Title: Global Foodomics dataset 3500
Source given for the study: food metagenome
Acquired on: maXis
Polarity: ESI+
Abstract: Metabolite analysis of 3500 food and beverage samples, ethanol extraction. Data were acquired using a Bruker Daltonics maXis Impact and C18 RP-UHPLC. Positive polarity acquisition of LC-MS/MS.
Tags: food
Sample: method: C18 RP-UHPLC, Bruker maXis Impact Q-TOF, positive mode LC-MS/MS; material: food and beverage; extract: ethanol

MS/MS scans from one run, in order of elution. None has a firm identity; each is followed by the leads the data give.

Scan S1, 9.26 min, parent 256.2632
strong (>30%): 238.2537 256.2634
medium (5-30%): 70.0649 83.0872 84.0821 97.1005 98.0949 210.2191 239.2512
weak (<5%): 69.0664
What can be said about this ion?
Ion formula C16H34NO+; adduct and structure open. This scan alone may not settle the call.

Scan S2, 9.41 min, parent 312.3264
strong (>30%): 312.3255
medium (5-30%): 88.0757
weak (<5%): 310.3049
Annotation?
Likely formula C20H41NO ([M+H]+, ion C20H42NO+).
Peaks:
  88.0757 = C4H10NO+
  312.3255 = C20H42NO+ (precursor)

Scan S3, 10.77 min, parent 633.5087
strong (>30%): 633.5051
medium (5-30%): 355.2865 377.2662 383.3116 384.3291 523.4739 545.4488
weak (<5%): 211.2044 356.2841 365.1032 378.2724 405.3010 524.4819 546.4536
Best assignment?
Best ion formula, uncertain: C37H70NaO6+. This scan alone may not settle the call.

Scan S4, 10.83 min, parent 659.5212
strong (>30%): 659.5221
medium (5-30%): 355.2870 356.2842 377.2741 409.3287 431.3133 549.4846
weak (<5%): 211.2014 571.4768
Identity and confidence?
Ion formula C39H72NaO6+; adduct and structure open. This scan alone may not settle the call.

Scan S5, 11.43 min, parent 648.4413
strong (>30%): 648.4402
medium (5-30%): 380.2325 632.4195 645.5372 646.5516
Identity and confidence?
Best ion formula, uncertain: C39H63NNaO3S+. This scan alone may not settle the call.

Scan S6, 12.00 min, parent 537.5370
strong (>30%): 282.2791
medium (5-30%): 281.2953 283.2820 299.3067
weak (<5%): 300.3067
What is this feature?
[M+H]+ of C34H68N2O2; a weak lead is N-[2-(hexadecanoylamino)ethyl]hexadecanamide, CCCCCCCCCCCCCCCC(=O)NCCNC(=O)CCCCCCCCCCCCCCC or something close to it. Class: Fatty Acyls.
Peaks:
  281.2953 = C18H37N2+
  282.2791 = C18H36NO+
Ranked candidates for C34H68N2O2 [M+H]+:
  N-[2-(hexadecanoylamino)ethyl]hexadecanamide, CCCCCCCCCCCCCCCC(=O)NCCNC(=O)CCCCCCCCCCCCCCC: 0.68
  not listed: 0.32

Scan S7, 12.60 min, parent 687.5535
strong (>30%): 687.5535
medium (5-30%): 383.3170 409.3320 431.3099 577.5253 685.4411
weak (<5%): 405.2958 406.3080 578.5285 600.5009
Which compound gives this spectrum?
Ion formula C41H76NaO6+; adduct and structure open.

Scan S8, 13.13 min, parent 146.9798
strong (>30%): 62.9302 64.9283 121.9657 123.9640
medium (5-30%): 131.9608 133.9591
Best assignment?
Reads as inorganic or metal-containing ion.

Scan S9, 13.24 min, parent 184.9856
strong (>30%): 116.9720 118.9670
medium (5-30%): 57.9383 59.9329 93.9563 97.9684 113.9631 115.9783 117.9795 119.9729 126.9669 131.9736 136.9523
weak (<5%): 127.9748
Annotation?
Reads as inorganic or metal-containing ion.

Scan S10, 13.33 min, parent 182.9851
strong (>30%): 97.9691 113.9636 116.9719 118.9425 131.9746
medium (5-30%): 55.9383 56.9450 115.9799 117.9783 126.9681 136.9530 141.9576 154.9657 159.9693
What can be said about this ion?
Reads as inorganic or metal-containing ion.
